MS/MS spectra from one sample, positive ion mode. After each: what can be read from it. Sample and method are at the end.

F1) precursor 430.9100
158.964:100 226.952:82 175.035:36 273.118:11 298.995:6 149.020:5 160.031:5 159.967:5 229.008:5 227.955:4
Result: Reads as inorganic or metal-containing ion. This scan alone may not settle the call. It comes off at 1.5 min.

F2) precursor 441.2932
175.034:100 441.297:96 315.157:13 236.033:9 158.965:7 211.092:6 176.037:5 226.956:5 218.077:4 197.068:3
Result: [M+Na]+ of C26H42O4; a weak lead is Diisononyl phthalate, CC(C)CCCCCCOC(=O)c1ccccc1C(=O)OCCCCCCC(C)C or something close to it. It comes off at 1.6 min.
Ranked candidates for C26H42O4 [M+Na]+: Diisononyl phthalate, CC(C)CCCCCCOC(=O)c1ccccc1C(=O)OCCCCCCC(C)C: 48% | not listed: 52%
Peak assignments: 175.034 = C8H8NaO3+ | 211.092 = C9H16NaO4+ | 315.157 = C17H24NaO4+ | 441.297 = C26H42NaO4+ (precursor)

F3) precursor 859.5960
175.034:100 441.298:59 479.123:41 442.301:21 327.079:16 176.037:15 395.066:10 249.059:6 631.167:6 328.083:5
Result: Best ion formula, uncertain: C52H84NaO8+. This scan alone may not settle the call. It comes off at 1.6 min.
Ranked candidates for C26H42O4 [2M+Na]+: Diisononyl phthalate, CC(C)CCCCCCOC(=O)c1ccccc1C(=O)OCCCCCCC(C)C: 18% | bis(2,4-dimethylheptyl) benzene-1,2-dicarboxylate, CCCC(C)CC(C)COC(=O)c1ccccc1C(=O)OCC(C)CC(C)CCC: 7% | Bis(3,5,5-trimethylhexyl) phthalate, CC(CCOC(=O)c1ccccc1C(=O)OCCC(C)CC(C)(C)C)CC(C)(C)C: 6% | Dinonyl phthalate, CCCCCCCCCOC(=O)c1ccccc1C(=O)OCCCCCCCCC: 4% | bis(2,6-dimethylheptyl) benzene-1,2-dicarboxylate, CC(C)CCCC(C)COC(=O)c1ccccc1C(=O)OCC(C)CCCC(C)C: 3% | not listed: 62%
Peak assignments: 175.034 = C8H8NaO3+

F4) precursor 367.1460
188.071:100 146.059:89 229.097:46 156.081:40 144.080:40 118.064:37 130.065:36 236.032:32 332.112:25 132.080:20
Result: Tentatively 1-beta-D-Glucopyranosyl-L-tryptophan, NC(Cc1cn(C2OC(CO)C(O)C(O)C2O)c2ccccc12)C(=O)O (C17H22N2O7, [M+H]+). Class: Nucleoside and nucleotide analogues. It comes off at 1.7 min.
Ranked candidates for C17H22N2O7 [M+H]+: 1-beta-D-Glucopyranosyl-L-tryptophan, NC(Cc1cn(C2OC(CO)C(O)C(O)C2O)c2ccccc12)C(=O)O: 70% | Tryptophan 2-C-mannoside, NC(Cc1c(C2OC(CO)C(O)C(O)C2O)[nH]c2ccccc12)C(=O)O: 9% | not listed: 21%
Peak assignments: 118.064 = C8H8N+ | 130.065 = C9H8N+ | 132.080 = C9H10N+ | 144.080 = C10H10N+ | 146.059 = C9H8NO+ | 156.081 = C11H10N+ | 188.071 = C11H10NO2+ | 229.097 = C13H13N2O2+ | 332.112 = C17H18NO6+ (H2O + NH3 lost)

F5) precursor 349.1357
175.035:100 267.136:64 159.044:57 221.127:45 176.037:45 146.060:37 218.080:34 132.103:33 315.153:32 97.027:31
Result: [M+H-H2O]+ of C17H22N2O7; a weak lead is 1-beta-D-Glucopyranosyl-L-tryptophan, NC(Cc1cn(C2OC(CO)C(O)C(O)C2O)c2ccccc12)C(=O)O or something close to it. This ion alone may not settle the call. It comes off at 1.7 min.
Peak assignments: 97.027 = C5H5O2+ | 132.103 = C6H14NO2+ | 146.060 = C9H8NO+ | 159.044 = C10H7O2+ | 175.035 = C5H7N2O5+ | 218.080 = C12H12NO3+ | 221.127 = C12H17N2O2+

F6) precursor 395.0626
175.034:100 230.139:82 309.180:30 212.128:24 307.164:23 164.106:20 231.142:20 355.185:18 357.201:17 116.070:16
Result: Small ions: 116.070 C5H10NO2+. It comes off at 1.7 min.

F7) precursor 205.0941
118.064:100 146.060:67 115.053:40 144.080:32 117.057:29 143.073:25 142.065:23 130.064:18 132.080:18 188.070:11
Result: Likely Tryptophan, NC(Cc1c[nH]c2ccccc12)C(=O)O (C11H12N2O2, [M+H]+). Class: Indoles and derivatives. It comes off at 1.8 min.
Ranked candidates for C11H12N2O2 [M+H]+: Tryptophan, NC(Cc1c[nH]c2ccccc12)C(=O)O: 71% | not listed: 29%
Peak assignments: 115.053 = C9H7+ (C2H6N2O2 lost) | 118.064 = C8H8N+ (C3H5NO2 lost) | 130.064 = C9H8N+ indolylmethyl (quinolinium) | 132.080 = C9H10N+ (C2H3NO2 lost) | 142.065 = C10H8N+ (CH5NO2 lost) | 144.080 = C10H10N+ (CH3NO2 lost) | 146.060 = C9H8NO+ (C2H5NO lost) | 188.070 = C11H10NO2+ (NH3 lost)

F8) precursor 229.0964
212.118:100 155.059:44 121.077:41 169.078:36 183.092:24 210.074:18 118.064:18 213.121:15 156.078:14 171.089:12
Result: Precursor loses CH2O2 to 183.092. It comes off at 1.8 min.

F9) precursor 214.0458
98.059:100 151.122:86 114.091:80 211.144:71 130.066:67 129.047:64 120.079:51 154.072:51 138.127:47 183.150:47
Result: Best ion formula, uncertain: C10H9NNaO3+. This ion alone may not settle the call. Some main peaks are unassigned, so the spectrum may be mixed. It comes off at 1.9 min.

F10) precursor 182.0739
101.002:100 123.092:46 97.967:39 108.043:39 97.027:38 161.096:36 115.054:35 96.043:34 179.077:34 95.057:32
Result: Small ions: 123.092 C7H11N2+, 115.054 C9H7+. It comes off at 1.9 min.

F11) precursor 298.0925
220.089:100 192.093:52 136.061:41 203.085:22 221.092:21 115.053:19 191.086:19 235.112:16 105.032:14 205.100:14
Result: Best ion formula, uncertain: C11H16N5O3S+. This scan alone may not settle the call. It comes off at 1.9 min.

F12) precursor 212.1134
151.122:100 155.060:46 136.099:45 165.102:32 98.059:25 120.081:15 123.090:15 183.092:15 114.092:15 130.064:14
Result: Unknown. It comes off at 2.0 min.

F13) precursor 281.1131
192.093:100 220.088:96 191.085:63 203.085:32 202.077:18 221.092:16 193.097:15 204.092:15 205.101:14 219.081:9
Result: Best ion formula, uncertain: C13H17N2O5+. This scan alone may not settle the call. Some main peaks are unassigned, so the spectrum may be mixed. It comes off at 2.0 min.

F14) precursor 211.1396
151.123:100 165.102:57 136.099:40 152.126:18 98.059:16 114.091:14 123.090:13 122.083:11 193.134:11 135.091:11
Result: Best ion formula, uncertain: C11H19N2O2+. It comes off at 2.0 min.
Peak assignments: 98.059 = C5H8NO+ | 114.091 = C6H12NO+ (C5H7NO lost) | 123.090 = C7H11N2+ (C4H8O2 lost) | 135.091 = C8H11N2+ (C3H8O2 lost) | 151.123 = C9H15N2+ (C2H4O2 lost) | 165.102 = C9H13N2O+ (C2H6O lost) | 193.134 = C11H17N2O+ (H2O lost)

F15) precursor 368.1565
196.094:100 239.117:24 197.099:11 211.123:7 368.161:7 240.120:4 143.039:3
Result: Precursor loses C5H7NO3 to 239.117. Ranked ion formulas (unconfirmed): C18H21F3N3O2+ (97% of fragment height). It comes off at 3.9 min.

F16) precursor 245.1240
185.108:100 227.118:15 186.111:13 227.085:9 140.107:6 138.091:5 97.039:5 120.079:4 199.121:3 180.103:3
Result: C14H17N2O2+; most likely C14H16N2O2 as [M+H]+. No structure assigned. This scan alone may not settle the call. It comes off at 3.9 min.
Peak assignments: 97.039 = C4H5N2O+ | 138.091 = C8H12NO+ | 140.107 = C8H14NO+ | 185.108 = C12H13N2+ (C2H4O2 lost) | 227.118 = C14H15N2O+ (H2O lost)

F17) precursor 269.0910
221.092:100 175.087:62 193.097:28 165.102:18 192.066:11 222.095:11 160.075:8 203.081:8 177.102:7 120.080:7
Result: Ranked ion formulas (unconfirmed): C15H13N2O3+ (88% of fragment height). Under C15H13N2O3+: main product ions: 203.081 C11H11N2O2+, 192.066 C10H10NO3+, 160.075 C10H10NO+. It comes off at 4.1 min.

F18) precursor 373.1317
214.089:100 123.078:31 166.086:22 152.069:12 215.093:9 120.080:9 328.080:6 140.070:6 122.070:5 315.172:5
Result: Ranked ion formulas (unconfirmed): C18H21N4O3S+ (92% of fragment height). It comes off at 4.5 min.

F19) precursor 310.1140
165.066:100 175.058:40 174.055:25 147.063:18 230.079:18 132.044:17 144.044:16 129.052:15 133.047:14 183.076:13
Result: Best ion formula, uncertain: C15H17N3NaO3+. This ion alone may not settle the call. It comes off at 4.5 min.
Peak assignments: 129.052 = C4H10NaO3+ | 132.044 = C8H6NO+ | 144.044 = C9H6NO+ | 174.055 = C10H8NO2+

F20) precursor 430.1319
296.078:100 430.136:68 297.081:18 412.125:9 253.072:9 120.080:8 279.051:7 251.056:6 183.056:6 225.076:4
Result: Likely O=c1[nH]c(=O)c2nc(-c3c[nH]c4ccccc34)c(=O)n(CC(O)C(O)C(O)CO)c2[nH]1 (C19H19N5O7, [M+H]+). Class: Pteridines and derivatives. It comes off at 4.6 min.
Ranked candidates for C19H19N5O7 [M+H]+: O=c1[nH]c(=O)c2nc(-c3c[nH]c4ccccc34)c(=O)n(CC(O)C(O)C(O)CO)c2[nH]1: 74% | not listed: 26%
Peak assignments: 120.080 = C8H10N+ | 183.056 = C11H7N2O+ | 412.125 = C19H18N5O6+ (H2O lost) | 430.136 = C19H20N5O7+ (precursor)

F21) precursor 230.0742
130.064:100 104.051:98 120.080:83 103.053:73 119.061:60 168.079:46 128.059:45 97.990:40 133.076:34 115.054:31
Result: Ranked ion formulas (unconfirmed): C12H12N3S+ (70% of fragment height). It comes off at 4.6 min.

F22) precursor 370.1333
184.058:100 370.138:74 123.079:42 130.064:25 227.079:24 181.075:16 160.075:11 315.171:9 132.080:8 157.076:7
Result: C17H21N3NaO5+; most likely C17H21N3O5 as [M+Na]+. No structure assigned. Class: Carboxylic acids and derivatives. This ion alone may not settle the call. It comes off at 4.7 min.
Peak assignments: 130.064 = C9H8N+ | 132.080 = C9H10N+ | 157.076 = C10H9N2+ | 160.075 = C10H10NO+ | 181.075 = C12H9N2+ | 370.138 = C17H21N3NaO5+ (precursor)

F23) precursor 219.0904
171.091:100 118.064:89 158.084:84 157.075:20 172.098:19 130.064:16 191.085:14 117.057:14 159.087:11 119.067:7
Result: Best ion formula, uncertain: C15H11N2+. It comes off at 4.7 min.

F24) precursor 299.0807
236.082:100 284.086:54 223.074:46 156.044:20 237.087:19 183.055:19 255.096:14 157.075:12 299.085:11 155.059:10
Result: Best ion formula, uncertain: C16H15N2O2S+. This scan alone may not settle the call. It comes off at 4.7 min.
Peak assignments: 155.059 = C10H7N2+ | 156.044 = C10H6NO+ | 157.075 = C10H9N2+ | 183.055 = C11H7N2O+ | 223.074 = C15H11O2+ (CH4N2S lost) | 255.096 = C15H15N2S+ (CO2 lost) | 299.085 = C16H15N2O2S+ (precursor)

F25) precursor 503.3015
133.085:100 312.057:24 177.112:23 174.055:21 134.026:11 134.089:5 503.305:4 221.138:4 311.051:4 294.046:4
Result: Likely undecaethylene glycol, OCCOCCOCCOCCOCCOCCOCCOCCOCCOCCOCCO (C22H46O12, [M+H]+). Class: Organooxygen compounds. It comes off at 4.8 min.
Ranked candidates for C22H46O12 [M+H]+: undecaethylene glycol, OCCOCCOCCOCCOCCOCCOCCOCCOCCOCCOCCO: 83% | not listed: 17%
Peak assignments: 133.085 = C6H13O3+ | 177.112 = C8H17O4+ | 503.305 = C22H47O12+ (precursor)

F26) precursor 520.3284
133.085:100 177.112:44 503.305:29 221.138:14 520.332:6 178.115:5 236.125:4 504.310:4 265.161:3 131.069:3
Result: Likely undecaethylene glycol, OCCOCCOCCOCCOCCOCCOCCOCCOCCOCCOCCO (C22H46O12, [M+NH4]+). Class: Organooxygen compounds. It comes off at 4.8 min.
Ranked candidates for C22H46O12 [M+NH4]+: undecaethylene glycol, OCCOCCOCCOCCOCCOCCOCCOCCOCCOCCOCCO: 74% | not listed: 26%
Peak assignments: 133.085 = C6H13O3+ | 177.112 = C8H17O4+ | 221.138 = C10H21O5+ | 236.125 = C13H18NO3+ | 503.305 = C22H47O12+ (NH3 lost) | 520.332 = C22H50NO12+ (precursor)

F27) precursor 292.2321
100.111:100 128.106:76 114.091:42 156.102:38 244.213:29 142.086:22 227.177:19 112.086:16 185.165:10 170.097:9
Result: Small ions: 100.111 C6H14N+. It comes off at 4.9 min.

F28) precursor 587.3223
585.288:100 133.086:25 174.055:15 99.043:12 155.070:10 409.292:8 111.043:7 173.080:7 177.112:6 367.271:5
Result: Best ion formula, uncertain: C26H51O14+. This scan alone may not settle the call. Some main peaks are unassigned, so the spectrum may be mixed. It comes off at 4.9 min.

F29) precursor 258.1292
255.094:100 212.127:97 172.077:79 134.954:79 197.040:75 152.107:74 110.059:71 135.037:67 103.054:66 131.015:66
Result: Best ion formula, uncertain: C12H20NO5+. This scan alone may not settle the call. It comes off at 4.9 min.
Peak assignments: 103.054 = C8H7+ | 110.059 = C6H8NO+ | 152.107 = C9H14NO+ | 172.077 = C11H10NO+ (CH10O4 lost) | 212.127 = C11H18NO3+ (CH2O2 lost)

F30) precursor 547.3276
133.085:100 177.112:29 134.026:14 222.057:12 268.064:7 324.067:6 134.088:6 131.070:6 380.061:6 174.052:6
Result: Likely dodecaethylene glycol, OCCOCCOCCOCCOCCOCCOCCOCCOCCOCCOCCOCCO (C24H50O13, [M+H]+). Class: Organooxygen compounds. It comes off at 5.0 min.
Ranked candidates for C24H50O13 [M+H]+: dodecaethylene glycol, OCCOCCOCCOCCOCCOCCOCCOCCOCCOCCOCCOCCO: 83% | not listed: 17%
Peak assignments: 131.070 = C6H11O3+ | 133.085 = C6H13O3+ | 177.112 = C8H17O4+

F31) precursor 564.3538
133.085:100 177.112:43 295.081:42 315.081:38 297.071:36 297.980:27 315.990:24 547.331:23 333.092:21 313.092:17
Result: Likely dodecaethylene glycol, OCCOCCOCCOCCOCCOCCOCCOCCOCCOCCOCCOCCO (C24H50O13, [M+NH4]+). It comes off at 5.0 min.

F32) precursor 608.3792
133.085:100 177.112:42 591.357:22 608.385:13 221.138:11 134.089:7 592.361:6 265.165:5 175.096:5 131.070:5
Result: Likely HO-PEG13-OH, OCCOCCOCCOCCOCCOCCOCCOCCOCCOCCOCCOCCOCCO (C26H54O14, [M+NH4]+). Class: Organooxygen compounds. It comes off at 5.1 min.
Ranked candidates for C26H54O14 [M+NH4]+: HO-PEG13-OH, OCCOCCOCCOCCOCCOCCOCCOCCOCCOCCOCCOCCOCCO: 89% | not listed: 11%
Peak assignments: 131.070 = C6H11O3+ | 133.085 = C6H13O3+ | 175.096 = C8H15O4+ | 177.112 = C8H17O4+ | 221.138 = C10H21O5+ | 265.165 = C12H25O6+ | 591.357 = C26H55O14+ (NH3 lost) | 608.385 = C26H58NO14+ (precursor)

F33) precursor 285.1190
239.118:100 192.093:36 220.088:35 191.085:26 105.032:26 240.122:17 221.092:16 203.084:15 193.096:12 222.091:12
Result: Probably not a sample metabolite as such: calcium adduct ion, CaC13H25O2S+. It comes off at 5.1 min.

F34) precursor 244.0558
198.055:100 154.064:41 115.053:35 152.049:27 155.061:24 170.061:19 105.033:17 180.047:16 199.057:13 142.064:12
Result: Best ion formula, uncertain: C11H11NNaO4+. This ion alone may not settle the call. It comes off at 5.1 min.
Peak assignments: 105.033 = C7H5O+ | 152.049 = C11H6N+ (H5NaO4 lost) | 170.061 = C11H8NO+ (H3NaO3 lost)

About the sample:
Sample origin: Photorhabdus or Xenorhabdus
MS platform: impact
Preparation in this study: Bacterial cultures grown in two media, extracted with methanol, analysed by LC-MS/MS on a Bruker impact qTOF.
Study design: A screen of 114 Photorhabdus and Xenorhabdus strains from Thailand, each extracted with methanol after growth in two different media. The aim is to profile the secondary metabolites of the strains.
Method: Bruker impact qTOF LC-MS/MS
Material: bacterial culture extract
Extract: methanol
Data set: PhotoXeno Thai screen
